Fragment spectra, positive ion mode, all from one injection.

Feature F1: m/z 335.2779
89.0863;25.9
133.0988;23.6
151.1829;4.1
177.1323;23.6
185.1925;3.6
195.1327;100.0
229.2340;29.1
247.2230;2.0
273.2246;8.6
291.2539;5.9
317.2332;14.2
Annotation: Composition C18H39O5+; not identified further. This scan alone may not settle the call. Much of the strong signal is not assigned to this ion. RT = 14.6 min

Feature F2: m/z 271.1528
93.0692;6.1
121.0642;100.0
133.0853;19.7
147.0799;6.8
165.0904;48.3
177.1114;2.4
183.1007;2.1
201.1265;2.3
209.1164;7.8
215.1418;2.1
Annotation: Likely 2-[2-[2-(2-phenoxyethoxy)ethoxy]ethoxy]ethanol, OCCOCCOCCOCCOc1ccccc1 (C14H22O5, [M+H]+). Likely class: Phenol ethers. RT = 14.6 min.
Ranked candidates for C14H22O5 [M+H]+: 2-[2-[2-(2-phenoxyethoxy)ethoxy]ethoxy]ethanol, OCCOCCOCCOCCOc1ccccc1, p=0.74 | not listed, p=0.26
Annotated peaks: 93.0692: C7H9+ | 121.0642: C8H9O+ (*CCOc1ccccc1) | 133.0853: C6H13O3+ (*CCOCCOCCO) | 147.0799: C10H11O+ | 165.0904: C10H13O2+ (*CCOCCOc1ccccc1) | 209.1164: C12H17O3+ (*CCOCCOCCOc1ccccc1)

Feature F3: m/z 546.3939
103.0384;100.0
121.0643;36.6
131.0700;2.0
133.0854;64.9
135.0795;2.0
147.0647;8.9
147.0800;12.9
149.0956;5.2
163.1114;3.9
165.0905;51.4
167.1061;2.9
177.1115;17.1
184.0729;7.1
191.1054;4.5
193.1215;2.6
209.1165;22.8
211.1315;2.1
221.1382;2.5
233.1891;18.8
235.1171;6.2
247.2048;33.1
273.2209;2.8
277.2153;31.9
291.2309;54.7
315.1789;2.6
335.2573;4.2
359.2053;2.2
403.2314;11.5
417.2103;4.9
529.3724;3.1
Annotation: [M+NH4]+ of C29H52O8; a weak lead is CCCCCCCCCc1ccc(OCCOCCOCCOCCOCCOCCOCCO)cc1 or something close to it. RT = 14.6 min.
Ranked candidates for C29H52O8 [M+NH4]+: CCCCCCCCCc1ccc(OCCOCCOCCOCCOCCOCCOCCO)cc1, p=0.21 | CCCCCCC(C)(C)c1ccc(OCCOCCOCCOCCOCCOCCOCCO)cc1, p=0.17 | not listed, p=0.62
Annotated peaks: 103.0384: C4H7O3+ | 121.0643: C8H9O+ | 147.0647: C6H11O4+ | 147.0800: C10H11O+ | 149.0956: C10H13O+ | 165.0905: C10H13O2+ | 191.1054: C12H15O2+ | 209.1165: C12H17O3+ | 233.1891: C16H25O+ | 235.1171: C10H19O6+ | 247.2048: C17H27O+ | 277.2153: C18H29O2+ | 291.2309: C19H31O2+ | 403.2314: C20H35O8+

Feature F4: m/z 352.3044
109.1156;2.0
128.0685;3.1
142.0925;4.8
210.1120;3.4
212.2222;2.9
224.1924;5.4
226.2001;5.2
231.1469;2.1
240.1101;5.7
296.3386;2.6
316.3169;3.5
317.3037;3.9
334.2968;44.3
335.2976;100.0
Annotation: Tentative composition C18H42NO5+. Another ion of the same compound would help confirm this. Much of the strong signal is not assigned to this ion. RT = 14.6 min

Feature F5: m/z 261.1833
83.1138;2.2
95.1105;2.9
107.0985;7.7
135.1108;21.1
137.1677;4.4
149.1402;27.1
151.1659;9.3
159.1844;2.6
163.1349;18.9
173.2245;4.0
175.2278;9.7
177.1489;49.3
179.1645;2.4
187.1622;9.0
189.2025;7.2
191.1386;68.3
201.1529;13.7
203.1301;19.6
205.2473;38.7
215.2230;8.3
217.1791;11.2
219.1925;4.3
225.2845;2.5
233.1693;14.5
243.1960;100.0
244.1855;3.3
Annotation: Composition C17H25O2+; not identified further. This scan alone may not settle the call. Much of the strong signal is not assigned to this ion. RT = 14.7 min

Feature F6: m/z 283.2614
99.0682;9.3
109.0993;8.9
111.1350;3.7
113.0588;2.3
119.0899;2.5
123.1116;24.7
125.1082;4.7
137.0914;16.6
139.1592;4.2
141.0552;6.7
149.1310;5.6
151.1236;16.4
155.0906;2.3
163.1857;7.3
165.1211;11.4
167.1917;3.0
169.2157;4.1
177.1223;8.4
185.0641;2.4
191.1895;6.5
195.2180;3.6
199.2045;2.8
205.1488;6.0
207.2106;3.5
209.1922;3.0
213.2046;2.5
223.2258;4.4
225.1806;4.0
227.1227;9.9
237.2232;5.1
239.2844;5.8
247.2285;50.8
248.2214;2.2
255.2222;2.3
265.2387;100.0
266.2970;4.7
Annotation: Tentative composition C18H35O2+. Much of the strong signal is not assigned to this ion. RT = 14.7 min

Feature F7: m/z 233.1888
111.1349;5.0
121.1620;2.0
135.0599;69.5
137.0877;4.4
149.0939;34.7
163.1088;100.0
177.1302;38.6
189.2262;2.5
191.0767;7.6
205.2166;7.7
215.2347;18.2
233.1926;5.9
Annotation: Composition C16H25O+; not identified further. This scan alone may not settle the call. Much of the strong signal is not assigned to this ion. RT = 14.8 min

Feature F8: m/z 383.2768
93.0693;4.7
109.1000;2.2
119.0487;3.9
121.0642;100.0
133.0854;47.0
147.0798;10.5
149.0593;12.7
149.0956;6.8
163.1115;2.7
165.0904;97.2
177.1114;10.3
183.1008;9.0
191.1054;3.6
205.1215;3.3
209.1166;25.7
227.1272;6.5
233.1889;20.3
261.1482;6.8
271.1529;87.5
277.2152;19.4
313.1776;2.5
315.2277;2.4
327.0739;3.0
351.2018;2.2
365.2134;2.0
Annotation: Likely Triton X-45(n=4), CC(C)(C)CC(C)(C)c1ccc(OCCOCCOCCOCCO)cc1 (C22H38O5, [M+H]+). RT = 14.8 min.
Ranked candidates for C22H38O5 [M+H]+: Triton X-45(n=4), CC(C)(C)CC(C)(C)c1ccc(OCCOCCOCCOCCO)cc1, p=0.75 | not listed, p=0.25
Annotated peaks: 93.0693: C7H9+ | 121.0642: C8H9O+ | 147.0798: C10H11O+ | 149.0593: C9H9O2+ | 149.0956: C10H13O+ | 165.0904: C10H13O2+ | 183.1008: C10H15O3+ | 209.1166: C12H17O3+ | 227.1272: C12H19O4+ | 233.1889: C16H25O+ (*CCOc1ccc(C(C)(C)CC(C)(C)C)cc1) | 271.1529: C14H23O5+ (*c1ccc(OCCOCCOCCOCCO)cc1) | 277.2152: C18H29O2+ (*CCOCCOc1ccc(C(C)(C)CC(C)(C)C)cc1)

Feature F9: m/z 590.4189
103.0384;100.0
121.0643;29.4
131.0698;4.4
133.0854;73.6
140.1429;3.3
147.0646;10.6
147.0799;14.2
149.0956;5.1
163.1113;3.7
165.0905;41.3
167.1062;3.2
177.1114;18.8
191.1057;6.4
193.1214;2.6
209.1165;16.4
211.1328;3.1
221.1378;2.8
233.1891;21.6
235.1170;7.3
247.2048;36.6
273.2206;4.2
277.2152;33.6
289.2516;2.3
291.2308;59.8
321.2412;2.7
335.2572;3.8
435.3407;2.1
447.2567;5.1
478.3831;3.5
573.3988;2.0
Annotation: [M+NH4]+ of C31H56O9; a weak lead is CCCCCCCCCc1ccc(OCCOCCOCCOCCOCCOCCOCCOCCO)cc1 or something close to it. RT = 14.9 min.
Ranked candidates for C31H56O9 [M+NH4]+: CCCCCCCCCc1ccc(OCCOCCOCCOCCOCCOCCOCCOCCO)cc1, p=0.20 | CCCCCCC(C)(C)c1ccc(OCCOCCOCCOCCOCCOCCOCCOCCO)cc1, p=0.11 | not listed, p=0.69
Annotated peaks: 103.0384: C4H7O3+ | 121.0643: C8H9O+ | 131.0698: C6H11O3+ | 147.0646: C6H11O4+ | 147.0799: C10H11O+ | 149.0956: C10H13O+ | 165.0905: C10H13O2+ | 191.1057: C12H15O2+ | 209.1165: C12H17O3+ | 233.1891: C16H25O+ | 235.1170: C10H19O6+ | 247.2048: C17H27O+ | 273.2206: C19H29O+ | 277.2152: C18H29O2+ | 291.2308: C19H31O2+ | 447.2567: C22H39O9+

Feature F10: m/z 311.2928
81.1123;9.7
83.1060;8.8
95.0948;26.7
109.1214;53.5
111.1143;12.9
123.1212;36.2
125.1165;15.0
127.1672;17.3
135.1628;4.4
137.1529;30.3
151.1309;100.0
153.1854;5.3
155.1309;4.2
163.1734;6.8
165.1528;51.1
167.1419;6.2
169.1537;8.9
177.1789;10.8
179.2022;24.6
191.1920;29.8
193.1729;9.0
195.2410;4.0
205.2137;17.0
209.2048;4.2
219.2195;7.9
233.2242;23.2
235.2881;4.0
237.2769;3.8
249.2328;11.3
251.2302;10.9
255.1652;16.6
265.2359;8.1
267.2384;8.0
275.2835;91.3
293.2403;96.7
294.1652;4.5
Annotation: Tentative composition C20H39O2+. Much of the strong signal is not assigned to this ion. RT = 14.9 min

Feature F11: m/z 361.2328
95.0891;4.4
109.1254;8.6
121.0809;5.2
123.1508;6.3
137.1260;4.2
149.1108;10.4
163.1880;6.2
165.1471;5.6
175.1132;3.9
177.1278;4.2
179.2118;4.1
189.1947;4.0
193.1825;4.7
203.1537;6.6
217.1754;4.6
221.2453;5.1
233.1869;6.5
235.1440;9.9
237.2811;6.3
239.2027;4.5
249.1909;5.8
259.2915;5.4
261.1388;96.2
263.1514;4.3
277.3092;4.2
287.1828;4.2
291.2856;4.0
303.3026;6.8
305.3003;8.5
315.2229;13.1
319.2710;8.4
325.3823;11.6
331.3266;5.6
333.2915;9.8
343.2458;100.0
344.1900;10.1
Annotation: Composition C20H34NaO4+; not identified further. Another ion of the same compound would help confirm this. RT = 15.0 min

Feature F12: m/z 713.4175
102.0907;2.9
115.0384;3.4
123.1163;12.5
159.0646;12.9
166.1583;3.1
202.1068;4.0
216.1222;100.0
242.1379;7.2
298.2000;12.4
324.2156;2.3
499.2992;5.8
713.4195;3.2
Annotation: Tentative composition C36H61N2O12+. RT = 15.0 min.
Annotated peaks: 123.1163: C9H15+ | 159.0646: C7H11O4+ | 202.1068: C9H16NO4+ | 216.1222: C10H18NO4+ | 242.1379: C12H20NO4+ | 298.2000: C16H28NO4+ | 499.2992: C25H43N2O8+ | 713.4195: precursor

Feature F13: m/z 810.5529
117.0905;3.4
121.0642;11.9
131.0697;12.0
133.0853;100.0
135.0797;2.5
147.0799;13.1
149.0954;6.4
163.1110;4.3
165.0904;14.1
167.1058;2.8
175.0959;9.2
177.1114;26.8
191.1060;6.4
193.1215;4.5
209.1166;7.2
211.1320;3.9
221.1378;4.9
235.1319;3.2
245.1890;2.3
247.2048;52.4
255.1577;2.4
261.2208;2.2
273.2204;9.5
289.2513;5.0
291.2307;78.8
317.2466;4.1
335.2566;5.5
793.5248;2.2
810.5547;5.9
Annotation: [M+NH4]+ of C41H76O14; a weak lead is CCCCCCCCCc1ccc(OCCOCCOCCOCCOCCOCCOCCOCCOCCOCCOCCOCCOCCO)cc1 or something close to it. Likely class: Phenol ethers. RT = 15.0 min.
Ranked candidates for C41H76O14 [M+NH4]+: CCCCCCCCCc1ccc(OCCOCCOCCOCCOCCOCCOCCOCCOCCOCCOCCOCCOCCO)cc1, p=0.38 | CCC(C)CCC(CC)c1ccc(OCCOCCOCCOCCOCCOCCOCCOCCOCCOCCOCCOCCOCCO)cc1, p=0.06 | CCCCCCC(C)(C)c1ccc(OCCOCCOCCOCCOCCOCCOCCOCCOCCOCCOCCOCCOCCO)cc1, p=0.05 | CCCCCC(C)(CC)c1ccc(OCCOCCOCCOCCOCCOCCOCCOCCOCCOCCOCCOCCOCCO)cc1, p=0.04 | not listed, p=0.47
Annotated peaks: 121.0642: C8H9O+ | 131.0697: C6H11O3+ | 133.0853: C6H13O3+ | 147.0799: C10H11O+ | 149.0954: C10H13O+ | 163.1110: C11H15O+ | 165.0904: C10H13O2+ | 175.0959: C8H15O4+ | 177.1114: C8H17O4+ | 191.1060: C12H15O2+ | 193.1215: C12H17O2+ | 209.1166: C12H17O3+ | 221.1378: C10H21O5+ | 247.2048: C17H27O+ | 273.2204: C19H29O+ | 289.2513: C20H33O+ | 291.2307: C19H31O2+ | 317.2466: C21H33O2+ | 335.2566: C21H35O3+ | 810.5547: precursor

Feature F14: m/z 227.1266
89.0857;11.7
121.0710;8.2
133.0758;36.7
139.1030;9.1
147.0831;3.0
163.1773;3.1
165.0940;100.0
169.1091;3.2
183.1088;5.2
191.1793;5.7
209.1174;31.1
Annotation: Composition C12H19O4+; not identified further. This scan alone may not settle the call. Much of the strong signal is not assigned to this ion. RT = 15.0 min

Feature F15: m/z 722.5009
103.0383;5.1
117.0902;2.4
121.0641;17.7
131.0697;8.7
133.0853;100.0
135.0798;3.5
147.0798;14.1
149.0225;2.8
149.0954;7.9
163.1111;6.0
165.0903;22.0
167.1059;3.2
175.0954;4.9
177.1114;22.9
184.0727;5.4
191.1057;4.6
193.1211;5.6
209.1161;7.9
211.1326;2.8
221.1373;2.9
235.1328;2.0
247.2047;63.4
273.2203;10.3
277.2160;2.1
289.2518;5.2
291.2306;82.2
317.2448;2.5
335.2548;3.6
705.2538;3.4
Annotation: [M+NH4]+ of C37H68O12; a weak lead is CCCCCCCCCc1ccc(OCCOCCOCCOCCOCCOCCOCCOCCOCCOCCOCCO)cc1 or something close to it. Likely class: Phenol ethers. RT = 15.1 min.
Ranked candidates for C37H68O12 [M+NH4]+: CCCCCCCCCc1ccc(OCCOCCOCCOCCOCCOCCOCCOCCOCCOCCOCCO)cc1, p=0.39 | CCCCCCC(C)(C)c1ccc(OCCOCCOCCOCCOCCOCCOCCOCCOCCOCCOCCO)cc1, p=0.05 | CCC(C)CCC(CC)c1ccc(OCCOCCOCCOCCOCCOCCOCCOCCOCCOCCOCCO)cc1, p=0.05 | CCCCCC(C)(CC)c1ccc(OCCOCCOCCOCCOCCOCCOCCOCCOCCOCCOCCO)cc1, p=0.04 | not listed, p=0.47
Annotated peaks: 103.0383: C4H7O3+ | 121.0641: C8H9O+ | 131.0697: C6H11O3+ | 133.0853: C6H13O3+ | 147.0798: C10H11O+ | 149.0954: C10H13O+ | 163.1111: C11H15O+ | 165.0903: C10H13O2+ | 175.0954: C8H15O4+ | 177.1114: C8H17O4+ | 191.1057: C12H15O2+ | 193.1211: C12H17O2+ | 209.1161: C12H17O3+ | 247.2047: C17H27O+ | 273.2203: C19H29O+ | 289.2518: C20H33O+ | 291.2306: C19H31O2+

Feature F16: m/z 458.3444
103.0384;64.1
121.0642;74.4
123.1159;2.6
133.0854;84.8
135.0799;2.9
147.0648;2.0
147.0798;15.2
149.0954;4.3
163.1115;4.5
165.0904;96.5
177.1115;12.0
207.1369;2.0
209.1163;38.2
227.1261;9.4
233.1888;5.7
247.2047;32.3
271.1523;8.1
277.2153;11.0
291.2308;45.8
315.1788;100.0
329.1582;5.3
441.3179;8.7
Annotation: [M+NH4]+ of C25H44O6; a weak lead is CCCCCCC(C)(C)c1ccc(OCCOCCOCCOCCOCCO)cc1 or something close to it. Likely class: Benzene and substituted derivatives. RT = 15.1 min.
Ranked candidates for C25H44O6 [M+NH4]+: CCCCCCC(C)(C)c1ccc(OCCOCCOCCOCCOCCO)cc1, p=0.39 | CCCCCCCCCc1ccc(OCCOCCOCCOCCOCCO)cc1, p=0.16 | not listed, p=0.45
Annotated peaks: 103.0384: C4H7O3+ | 121.0642: C8H9O+ | 147.0798: C10H11O+ | 149.0954: C10H13O+ | 163.1115: C11H15O+ | 165.0904: C10H13O2+ | 209.1163: C12H17O3+ | 227.1261: C12H19O4+ | 233.1888: C16H25O+ | 247.2047: C17H27O+ | 271.1523: C14H23O5+ | 315.1788: C16H27O6+ | 441.3179: C25H45O6+ (loss of NH3)

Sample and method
Organism: Homo sapiens
Acquired on: LTQ Orbitrap Velos
Material: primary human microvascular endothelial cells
Extract: MPLEx chloroform phase (lipids)
Treatment: icMERS-CoV infection
Method: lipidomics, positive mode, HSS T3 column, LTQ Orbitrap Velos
Time: 48 h
Study: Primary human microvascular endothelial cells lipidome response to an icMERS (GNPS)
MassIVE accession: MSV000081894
